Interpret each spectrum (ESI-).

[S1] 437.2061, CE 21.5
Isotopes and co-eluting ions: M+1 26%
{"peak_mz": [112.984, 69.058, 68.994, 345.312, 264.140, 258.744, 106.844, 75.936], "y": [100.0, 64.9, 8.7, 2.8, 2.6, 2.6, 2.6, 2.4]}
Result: Tentative composition C23H30N2NaO5-. This ion alone may not settle the call. tR 1113 s.

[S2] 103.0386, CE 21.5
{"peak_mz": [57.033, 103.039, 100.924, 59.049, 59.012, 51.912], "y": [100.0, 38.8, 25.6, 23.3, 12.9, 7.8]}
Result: Precursor loses CH2O2 to 57.033. The spectrum may be mixed. tR 1113 s.

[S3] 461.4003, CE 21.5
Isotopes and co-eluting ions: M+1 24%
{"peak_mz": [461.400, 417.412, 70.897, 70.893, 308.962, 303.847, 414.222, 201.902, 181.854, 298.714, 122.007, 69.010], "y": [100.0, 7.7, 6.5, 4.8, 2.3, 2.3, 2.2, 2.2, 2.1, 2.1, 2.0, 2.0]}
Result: Tentative composition C30H53O3-. tR 1113 s.

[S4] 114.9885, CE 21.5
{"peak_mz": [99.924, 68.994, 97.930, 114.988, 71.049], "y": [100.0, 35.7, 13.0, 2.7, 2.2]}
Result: Reads as inorganic or metal-containing ion. A better scan would help confirm this. The spectrum may be mixed. tR 1113 s.

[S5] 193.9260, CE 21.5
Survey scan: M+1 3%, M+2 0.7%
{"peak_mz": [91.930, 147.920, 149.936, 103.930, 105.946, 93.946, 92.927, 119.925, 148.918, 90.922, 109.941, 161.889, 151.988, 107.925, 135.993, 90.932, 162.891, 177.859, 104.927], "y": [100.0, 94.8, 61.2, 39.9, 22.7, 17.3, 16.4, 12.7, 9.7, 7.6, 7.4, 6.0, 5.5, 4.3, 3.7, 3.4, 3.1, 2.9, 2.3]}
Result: Reads as inorganic or metal-containing ion. tR 1114 s.

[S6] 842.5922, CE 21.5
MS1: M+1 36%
{"peak_mz": [842.592, 279.233, 311.296, 755.549, 580.365, 796.544, 261.104, 744.448, 320.316, 584.602, 239.072, 297.367], "y": [100.0, 82.2, 22.0, 10.4, 5.3, 3.7, 3.6, 3.6, 3.6, 3.2, 3.1, 2.6], "annotation": ["C46H85NO10P- (precursor)", "C18H31O2-", "C20H39O2-", "C42H78NO8P-•", "", "", "", "", "", "", "", ""]}
Result: Likely the lipid PS 40:2 (C46H86NO10P, [M-H]-). tR 1114 s.

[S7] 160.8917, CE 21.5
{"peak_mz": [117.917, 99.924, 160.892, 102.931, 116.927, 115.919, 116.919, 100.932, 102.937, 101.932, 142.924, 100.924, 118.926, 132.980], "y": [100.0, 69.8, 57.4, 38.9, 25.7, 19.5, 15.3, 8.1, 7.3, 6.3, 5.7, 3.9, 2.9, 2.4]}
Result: Reads as inorganic or metal-containing ion. The spectrum may be mixed. tR 1116 s.

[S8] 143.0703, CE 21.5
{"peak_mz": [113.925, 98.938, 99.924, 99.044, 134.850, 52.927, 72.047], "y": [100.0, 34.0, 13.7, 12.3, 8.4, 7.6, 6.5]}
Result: Reads as inorganic or metal-containing ion. The spectrum may be mixed. tR 1116 s.

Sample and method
Species: Solanum lycopersicum
Mass spectrometer: Thermo Q Exactive Plus Orbitrap
Study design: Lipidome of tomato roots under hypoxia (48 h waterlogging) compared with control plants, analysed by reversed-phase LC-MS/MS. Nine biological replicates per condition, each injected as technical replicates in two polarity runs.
Method: C30 reversed phase, negative mode
Treatment: hypoxia (48 h waterlogging)
Material: roots
Strain: Moneymaker
Extract: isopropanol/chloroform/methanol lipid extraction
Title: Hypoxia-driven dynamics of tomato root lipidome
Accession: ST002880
